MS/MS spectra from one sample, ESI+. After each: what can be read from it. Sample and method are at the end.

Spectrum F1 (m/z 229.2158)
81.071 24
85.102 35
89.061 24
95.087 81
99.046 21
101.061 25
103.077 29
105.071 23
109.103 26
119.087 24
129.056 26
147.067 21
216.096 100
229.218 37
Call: Ion C14H29O2+, likely [M+H]+ of C14H28O2; structure open. Retention 0.3 min.

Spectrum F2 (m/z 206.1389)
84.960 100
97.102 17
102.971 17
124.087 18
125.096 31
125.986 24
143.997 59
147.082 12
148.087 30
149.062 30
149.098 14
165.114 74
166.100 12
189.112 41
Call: The ion is C9H20NO4+. Much of the strong signal is not assigned to this ion. Retention 2.8 min.

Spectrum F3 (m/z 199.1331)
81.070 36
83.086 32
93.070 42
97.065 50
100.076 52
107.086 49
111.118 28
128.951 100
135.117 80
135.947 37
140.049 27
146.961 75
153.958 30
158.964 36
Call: The ion is C11H19O3+. Retention 3.6 min.

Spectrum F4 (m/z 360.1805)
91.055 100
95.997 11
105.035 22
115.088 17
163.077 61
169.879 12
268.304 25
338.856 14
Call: The ion is C20H26NO5+. This scan alone may not settle the call. Retention 4.1 min.

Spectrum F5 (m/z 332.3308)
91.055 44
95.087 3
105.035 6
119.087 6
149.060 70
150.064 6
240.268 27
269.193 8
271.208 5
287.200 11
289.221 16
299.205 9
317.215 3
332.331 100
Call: The ion is C23H42N+. Retention 5.2 min.

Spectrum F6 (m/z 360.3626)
91.055 45 C7H7+
92.058 3
95.087 2 C7H11+
105.035 3
109.103 2
119.087 2
163.075 7
268.300 27 C18H38N+ (loss of C7H8)
269.308 6
279.232 7
280.240 2
297.246 2
317.216 3
360.362 100 C25H46N+ (precursor)
Call: [M]+ of C25H46N; probably Cetalkonium, CCCCCCCCCCCCCCCC[N+](C)(C)Cc1ccccc1 or a near isomer. Retention 5.3 min.
Structure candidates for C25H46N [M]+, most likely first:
  Cetalkonium, CCCCCCCCCCCCCCCC[N+](C)(C)Cc1ccccc1: 0.88
  not listed: 0.12

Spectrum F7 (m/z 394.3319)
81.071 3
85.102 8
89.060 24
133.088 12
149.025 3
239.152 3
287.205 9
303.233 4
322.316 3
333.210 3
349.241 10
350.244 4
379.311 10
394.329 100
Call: Low-mass fragments fit 89.060 C4H9O2+, 85.102 C6H13+. Retention 5.3 min.

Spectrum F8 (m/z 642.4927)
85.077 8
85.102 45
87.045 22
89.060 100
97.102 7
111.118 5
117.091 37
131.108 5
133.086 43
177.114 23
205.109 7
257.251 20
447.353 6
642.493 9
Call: Low-mass fragments fit 131.108 C7H15O2+, 111.118 C8H15+, 97.102 C7H13+, 89.060 C4H9O2+, 87.045 C4H7O2+, 85.102 C6H13+, 85.077 C4H9N2+. Retention 5.8 min.

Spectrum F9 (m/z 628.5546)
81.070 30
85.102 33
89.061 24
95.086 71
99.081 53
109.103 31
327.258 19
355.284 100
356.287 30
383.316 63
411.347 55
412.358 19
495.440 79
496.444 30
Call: Low-mass fragments fit 99.081 C6H11O+, 95.086 C7H11+, 85.102 C6H13+, 81.070 C6H9+. Retention 5.9 min.

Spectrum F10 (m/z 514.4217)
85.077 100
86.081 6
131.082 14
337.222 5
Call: Formula candidates: C28H56N3O5+ (score 0.17, explains 66%). Low-mass fragments fit 131.082 C5H11N2O2+, 85.077 C4H9N2+. Retention 5.9 min.

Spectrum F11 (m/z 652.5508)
81.070 27 C6H9+
83.086 24 C6H11+
95.086 31 C7H11+
97.102 19 C7H13+
109.101 14 C8H13+
121.101 22 C9H13+
135.117 22 C10H15+
265.252 12 C18H33O+
353.268 92 C21H37O4+
354.272 24
381.299 100 C23H41O4+
382.303 29
575.504 29 C37H67O4+ (loss of C2H7NO2)
576.507 16
Call: Ion formula probably C39H74NO6+. Retention 6.0 min.

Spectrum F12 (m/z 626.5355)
81.070 28 C6H9+
83.086 25 C6H11+
85.103 26
89.060 28
95.087 33
97.103 20
109.103 18
117.093 17
353.268 100 C21H37O4+
354.272 28
355.284 96 C21H39O4+
356.294 23
501.384 18
549.488 26 C35H65O4+ (loss of C2H7NO2)
Call: Ion formula probably C37H72NO6+. Retention 6.0 min.

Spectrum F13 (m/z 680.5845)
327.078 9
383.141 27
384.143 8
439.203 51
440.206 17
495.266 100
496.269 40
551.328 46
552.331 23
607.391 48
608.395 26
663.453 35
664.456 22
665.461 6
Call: Ion formula probably C41H78NO6+. Much of the strong signal is not assigned to this ion. Retention 6.1 min.

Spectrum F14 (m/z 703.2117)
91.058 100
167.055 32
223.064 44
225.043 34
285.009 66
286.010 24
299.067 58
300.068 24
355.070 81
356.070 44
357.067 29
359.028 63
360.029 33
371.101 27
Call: Reads as siloxane background ion. Retention 6.1 min.

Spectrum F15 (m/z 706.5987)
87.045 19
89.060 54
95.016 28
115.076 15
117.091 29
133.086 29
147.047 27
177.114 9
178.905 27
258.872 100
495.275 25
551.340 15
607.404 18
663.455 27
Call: Ion formula probably C41H81NNaO6+. Another ion of the same compound would help confirm this. Much of the strong signal is not assigned to this ion. Retention 6.3 min.

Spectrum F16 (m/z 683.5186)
81.071 17 C6H9+
83.087 8 C6H11+
85.102 9 C6H13+
95.086 22 C7H11+
97.103 8
99.082 14
109.101 11 C8H13+
359.034 7
383.314 11 C21H44NaO4+
401.273 7
411.347 46
551.502 17 C33H68NaO4+ (loss of C8H4O2)
601.532 8
683.522 100 C41H72NaO6+ (precursor)
Call: Ion formula probably C41H72NaO6+. Retention 6.3 min.

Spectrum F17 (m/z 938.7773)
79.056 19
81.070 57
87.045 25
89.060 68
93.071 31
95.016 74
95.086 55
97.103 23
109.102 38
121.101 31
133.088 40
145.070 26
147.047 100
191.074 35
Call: Low-mass fragments fit 121.101 C9H13+, 109.102 C8H13+, 95.086 C7H11+, 89.060 C4H9O2+, 87.045 C4H7O2+, 81.070 C6H9+. Retention 6.5 min.

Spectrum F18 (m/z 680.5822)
81.070 36 C6H9+
83.087 17
95.086 44 C7H11+
97.103 14 C7H13+
109.101 26 C8H13+
383.315 100 C23H43O4+
384.320 17
407.315 55 C25H43O4+
408.318 16
409.332 44 C25H45O4+
495.266 26
575.501 35
576.505 18
577.517 28
Call: Ion formula probably C41H78NO6+. Retention 6.7 min.

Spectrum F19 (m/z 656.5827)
81.071 12
83.087 10
85.102 16 C6H13+
95.087 22
101.061 10
109.103 14 C8H13+
117.091 21 C6H13O2+
123.119 12
355.291 14
356.295 9 C24H38NO+
383.315 100 C23H43O4+
384.326 25
551.503 36 C35H67O4+ (loss of C4H11NO2)
552.509 18
Call: Ion C39H78NO6+, likely [M+NH4]+ of C39H74O6; structure open. Retention 6.7 min.

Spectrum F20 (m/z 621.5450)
81.070 28 C6H9+
83.086 24 C6H11+
95.086 35 C7H11+
97.103 19
107.087 13
109.102 18 C8H13+
121.103 18 C9H13+
135.117 25 C10H15+
149.134 9
265.257 14
339.289 100 C21H39O3+
340.292 30
603.534 25
604.536 20
Call: Ion formula probably C39H73O5+. Retention 6.7 min.

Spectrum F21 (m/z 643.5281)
81.071 1 C6H9+
87.045 2 C4H7O2+
95.087 1 C7H11+
98.985 4
115.077 1
117.093 3
175.135 2
194.928 5
233.176 1 C12H25O4+
305.250 1 C20H33O2+
339.288 3 C19H40NaO3+
340.296 1
361.272 2 C21H38NaO3+
643.527 100 C39H72NaO5+ (precursor)
Call: The ion is C39H72NaO5+. Another ion of the same compound would help confirm this. Retention 6.8 min.

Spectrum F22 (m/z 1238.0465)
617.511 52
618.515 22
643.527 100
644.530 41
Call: Ion formula probably C78H141O10+. Another ion of the same compound would help confirm this. Much of the strong signal is not assigned to this ion. Retention 6.8 min.

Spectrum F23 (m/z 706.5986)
81.071 29 C6H9+
83.087 18
89.061 18
95.086 31 C7H11+
109.103 27
117.091 27 C6H13O2+
121.103 18
407.316 59 C25H43O4+
408.326 14 C25H44O4+•
409.332 100 C25H45O4+
410.342 17
601.518 31 C39H69O4+ (loss of C4H11NO2)
602.533 16 C42H68NO+ (loss of CH12O5)
603.544 16
Call: Ion formula probably C43H80NO6+. Retention 6.8 min.

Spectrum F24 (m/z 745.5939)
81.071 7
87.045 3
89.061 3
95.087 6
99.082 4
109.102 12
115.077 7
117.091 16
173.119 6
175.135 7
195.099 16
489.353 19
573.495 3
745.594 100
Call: Formula candidates: C41H81N2O9+ (score 0.20, explains 69%). Low-mass fragments fit 109.102 C8H13+, 95.087 C7H11+, 89.061 C4H9O2+, 87.045 C4H7O2+. Retention 7.0 min.

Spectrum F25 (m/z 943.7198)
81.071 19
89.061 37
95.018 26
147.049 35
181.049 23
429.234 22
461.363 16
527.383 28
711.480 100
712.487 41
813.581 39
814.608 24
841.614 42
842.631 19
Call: Low-mass fragments fit 81.071 C6H9+. Retention 7.1 min.

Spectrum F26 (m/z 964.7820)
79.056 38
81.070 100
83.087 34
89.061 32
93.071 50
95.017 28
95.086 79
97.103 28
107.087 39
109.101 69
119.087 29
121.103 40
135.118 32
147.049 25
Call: Low-mass fragments fit 109.101 C8H13+, 95.086 C7H11+, 93.071 C7H9+, 81.070 C6H9+. Retention 7.1 min.

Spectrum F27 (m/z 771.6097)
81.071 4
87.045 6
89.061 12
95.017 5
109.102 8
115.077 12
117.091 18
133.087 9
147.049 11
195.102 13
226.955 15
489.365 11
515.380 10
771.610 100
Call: Low-mass fragments fit 133.087 C6H13O3+, 109.102 C8H13+, 81.071 C6H9+. Retention 7.2 min.

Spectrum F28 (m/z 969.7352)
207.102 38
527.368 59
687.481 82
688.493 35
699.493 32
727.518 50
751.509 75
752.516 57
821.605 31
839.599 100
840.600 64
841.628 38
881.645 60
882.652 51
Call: No confident match or formula. Retention 7.3 min.

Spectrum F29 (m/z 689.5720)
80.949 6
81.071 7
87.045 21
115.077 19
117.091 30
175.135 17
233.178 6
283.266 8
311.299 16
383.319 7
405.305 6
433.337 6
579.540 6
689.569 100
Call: Low-mass fragments fit 81.071 C6H9+. Retention 7.4 min.

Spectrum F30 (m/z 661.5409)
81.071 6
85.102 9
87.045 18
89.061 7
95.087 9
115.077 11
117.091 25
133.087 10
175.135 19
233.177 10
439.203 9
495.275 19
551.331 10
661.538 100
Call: Low-mass fragments fit 133.087 C6H13O3+, 95.087 C7H11+, 85.102 C6H13+, 81.071 C6H9+. Retention 7.5 min.

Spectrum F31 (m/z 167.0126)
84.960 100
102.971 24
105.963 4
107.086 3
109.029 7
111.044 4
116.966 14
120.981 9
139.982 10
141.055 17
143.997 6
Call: Reads as inorganic or metal-containing ion. Retention 9.0 min.

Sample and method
Listed for the study as a whole: Homo sapiens, environmental samples
Mass spectrometer: Orbitrap (Q-Exactive)
Preparation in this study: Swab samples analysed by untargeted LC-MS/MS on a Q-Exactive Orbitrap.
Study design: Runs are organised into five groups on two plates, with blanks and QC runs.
Run details: material: swab
